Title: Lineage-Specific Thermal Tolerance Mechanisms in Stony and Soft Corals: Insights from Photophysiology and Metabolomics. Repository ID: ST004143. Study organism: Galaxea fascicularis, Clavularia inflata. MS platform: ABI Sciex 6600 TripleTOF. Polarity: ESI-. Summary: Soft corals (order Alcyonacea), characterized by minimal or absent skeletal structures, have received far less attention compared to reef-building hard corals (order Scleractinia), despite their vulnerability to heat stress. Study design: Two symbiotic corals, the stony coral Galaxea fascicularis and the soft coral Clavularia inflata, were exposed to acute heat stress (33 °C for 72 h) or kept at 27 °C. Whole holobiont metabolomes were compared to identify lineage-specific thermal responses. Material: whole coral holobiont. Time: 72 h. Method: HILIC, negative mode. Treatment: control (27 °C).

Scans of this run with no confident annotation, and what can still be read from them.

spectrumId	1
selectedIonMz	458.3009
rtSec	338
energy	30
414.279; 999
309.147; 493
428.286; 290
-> Ion formula probably C26H40N3O4-.
Annotated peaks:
- 414.279 C24H36N3O3- (C2H4O lost)

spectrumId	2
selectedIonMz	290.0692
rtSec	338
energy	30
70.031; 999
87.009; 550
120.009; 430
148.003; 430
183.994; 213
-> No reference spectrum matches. Tentative formulas, best first: C13H13N3O3P- 0.16. By mass alone: 87.009 C3H3O3-, 70.031 C3H4NO-.

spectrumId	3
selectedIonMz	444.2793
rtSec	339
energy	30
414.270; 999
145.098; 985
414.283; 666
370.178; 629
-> Ion formula probably C20H38N5O6-. This scan alone may not settle the call.
Annotated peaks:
- 145.098 C6H13N2O2-
- 414.270 C19H36N5O5- (CH2O lost)

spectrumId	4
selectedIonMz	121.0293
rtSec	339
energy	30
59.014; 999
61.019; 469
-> C7H5O2-; most likely C7H6O2 as [M-H]-. No structure assigned.

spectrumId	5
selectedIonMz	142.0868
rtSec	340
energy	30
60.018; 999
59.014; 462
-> C7H12NO2-; most likely C7H13NO2 as [M-H]-. No structure assigned. Much of the strong signal is not assigned to this ion.

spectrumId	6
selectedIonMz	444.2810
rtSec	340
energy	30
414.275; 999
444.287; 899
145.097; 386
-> Ion formula probably C20H38N5O6-.
Annotated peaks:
- 145.097 C6H13N2O2-
- 414.275 C19H36N5O5- (CH2O lost)
- 444.287 precursor

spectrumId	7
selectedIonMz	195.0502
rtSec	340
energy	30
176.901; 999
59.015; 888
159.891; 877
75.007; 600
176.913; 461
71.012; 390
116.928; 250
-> Ion formula C6H11O7-; adduct and structure open. This scan alone may not settle the call. Much of the strong signal is not assigned to this ion.

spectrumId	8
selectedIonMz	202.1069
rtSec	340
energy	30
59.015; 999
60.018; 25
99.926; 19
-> [M-H]- of C9H17NO4, probably Acetylcarnitine, CC(=O)OC(CC(=O)O)C[N+](C)(C)C. The spectrum may be mixed.
Chance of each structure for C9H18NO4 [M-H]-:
- Acetylcarnitine, CC(=O)OC(CC(=O)O)C[N+](C)(C)C: 79%
- other: 21%
Annotated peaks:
- 59.015 C2H3O2- acetate or sugar cross-ring ion

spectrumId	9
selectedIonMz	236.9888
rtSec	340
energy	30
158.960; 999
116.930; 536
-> Reads as inorganic or metal-containing ion.

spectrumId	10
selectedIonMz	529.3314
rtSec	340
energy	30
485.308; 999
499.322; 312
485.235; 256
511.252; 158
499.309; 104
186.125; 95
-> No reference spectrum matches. Tentative formulas, best first: C27H49N2O6S- 0.10. Losses from the precursor: CH2O to 499.322.

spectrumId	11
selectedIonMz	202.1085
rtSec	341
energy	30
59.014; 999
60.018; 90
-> [M-H]- of C9H17NO4, probably Acetylcarnitine, CC(=O)OC(CC(=O)O)C[N+](C)(C)C. The spectrum may be mixed.
Chance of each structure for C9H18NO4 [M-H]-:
- Acetylcarnitine, CC(=O)OC(CC(=O)O)C[N+](C)(C)C: 79%
- other: 21%
Annotated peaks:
- 59.014 C2H3O2- acetate or sugar cross-ring ion

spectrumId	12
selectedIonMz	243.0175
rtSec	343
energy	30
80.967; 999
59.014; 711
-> Ion formula C6H11O8S-; adduct and structure open. This scan alone may not settle the call. Much of the strong signal is not assigned to this ion.

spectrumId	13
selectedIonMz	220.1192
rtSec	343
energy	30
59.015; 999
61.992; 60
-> C9H18NO5-; most likely C9H19NO5 as [M-H]-. No structure assigned.
Annotated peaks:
- 59.015 C2H3O2- (C7H15NO3 lost)

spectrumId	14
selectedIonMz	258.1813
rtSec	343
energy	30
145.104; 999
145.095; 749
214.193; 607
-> Ion formula C12H24N3O3-; adduct and structure open. This scan alone may not settle the call. Much of the strong signal is not assigned to this ion.

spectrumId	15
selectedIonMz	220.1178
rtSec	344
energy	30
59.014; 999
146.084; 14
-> C9H18NO5-; most likely C9H19NO5 as [M-H]-. No structure assigned. This scan alone may not settle the call.
Annotated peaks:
- 59.014 C2H3O2- (C7H15NO3 lost)
